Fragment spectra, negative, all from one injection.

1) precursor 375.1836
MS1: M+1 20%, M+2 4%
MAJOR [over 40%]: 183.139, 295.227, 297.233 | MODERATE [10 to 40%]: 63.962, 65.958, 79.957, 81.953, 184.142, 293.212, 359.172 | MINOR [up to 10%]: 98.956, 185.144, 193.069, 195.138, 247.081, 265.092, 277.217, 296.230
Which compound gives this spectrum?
Best ion formula, uncertain: C18H31O6S-. Another ion of the same compound would help confirm this. Estimated probability 0.69. Retention time: 276 s. Energy setting: 30.
Peak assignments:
  183.139: C11H19O2- (loss of C7H12O4S)
  193.069: C11H13OS- (loss of C7H18O5)
  195.138: C12H19O2- (loss of C6H12O4S)
  277.217: C18H29O2- (loss of H2O4S)
  293.212: C18H29O3- (loss of H2O3S)
  295.227: C18H31O3- (loss of SO3)

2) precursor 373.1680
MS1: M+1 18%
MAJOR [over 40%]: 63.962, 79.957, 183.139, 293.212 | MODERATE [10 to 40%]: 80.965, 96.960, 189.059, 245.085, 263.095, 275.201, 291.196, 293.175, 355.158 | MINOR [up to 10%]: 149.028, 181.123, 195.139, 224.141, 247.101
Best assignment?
Mass differences fit H2O to 355.158, SO3 to 293.212. Candidate ion formulas, none certain: C18H29O6S-, score 0.87. If right, neutral C18H30O6S, [M-H]-. Under C18H29O6S-: fragments: 355.158 C18H27O5S-, 293.212 C18H29O3-, 293.175 C17H25O4-, 291.196 C18H27O3-, 275.201 C18H27O2-, 263.095 C11H19O5S-, 245.085 C11H17O4S-, 195.139 C12H19O2-, 189.059 C8H13O3S-, 183.139 C11H19O2-, 181.123 C11H17O2-, 96.960 HO4S-, 80.965 HO3S-. Retention time: 276 s. Energy setting: 30.

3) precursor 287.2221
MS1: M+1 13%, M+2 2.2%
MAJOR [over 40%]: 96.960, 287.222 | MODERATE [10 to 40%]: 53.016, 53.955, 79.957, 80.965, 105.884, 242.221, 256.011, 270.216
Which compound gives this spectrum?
Ion formula C16H31O4-; adduct and structure open. A better scan would help confirm this. Much of the strong signal is not assigned to this ion. Retention time: 276 s. Energy setting: 30.

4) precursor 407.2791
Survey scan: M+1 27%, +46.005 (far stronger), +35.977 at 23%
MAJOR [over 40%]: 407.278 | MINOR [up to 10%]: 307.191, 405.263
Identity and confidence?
Ion formula C24H39O5-; adduct and structure open. Possibly formed in the source. Retention time: 276 s. Energy setting: 30.

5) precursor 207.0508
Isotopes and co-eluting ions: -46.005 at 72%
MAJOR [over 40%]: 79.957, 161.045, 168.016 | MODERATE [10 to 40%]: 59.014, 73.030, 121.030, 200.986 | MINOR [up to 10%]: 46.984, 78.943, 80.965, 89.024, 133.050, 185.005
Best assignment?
Ion formula C7H11O7-; adduct and structure open. Much of the strong signal is not assigned to this ion. Retention time: 277 s. Energy setting: 30.

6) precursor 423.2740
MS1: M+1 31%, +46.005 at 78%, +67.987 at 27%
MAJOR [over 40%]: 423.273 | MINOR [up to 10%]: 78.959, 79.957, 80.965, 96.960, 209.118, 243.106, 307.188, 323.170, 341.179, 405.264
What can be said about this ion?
Best ion formula, uncertain: C24H39O6-. Retention time: 278 s. Energy setting: 30.

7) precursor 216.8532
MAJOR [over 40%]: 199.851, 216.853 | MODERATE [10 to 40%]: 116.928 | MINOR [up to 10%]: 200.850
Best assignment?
Likely inorganic or metal-containing ion. Estimated probability 0.80. Retention time: 278 s. Energy setting: 30.

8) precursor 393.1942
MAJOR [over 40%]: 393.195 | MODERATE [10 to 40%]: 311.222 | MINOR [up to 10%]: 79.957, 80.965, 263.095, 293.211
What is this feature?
Ion formula C18H33O7S-; adduct and structure open. A better scan would help confirm this. Estimated probability 0.94. The spectrum may be mixed. Retention time: 278 s. Energy setting: 30.
Peak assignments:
  80.965: HO3S-
  263.095: C11H19O5S- (loss of C7H14O2)
  293.211: C18H29O3- (loss of H4O4S)
  311.222: C18H31O4- (loss of H2O3S)
  393.195: C18H33O7S- precursor

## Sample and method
Source: Mus musculus
MS platform: Thermo Orbitrap Exploris 120
This injection: time: 8 weeks; strain: C57BL/6J; treatment: sodium fluoride (gavage); material: ileal contents; extract: 80% methanol-water; dose: 24 mg/kg
Data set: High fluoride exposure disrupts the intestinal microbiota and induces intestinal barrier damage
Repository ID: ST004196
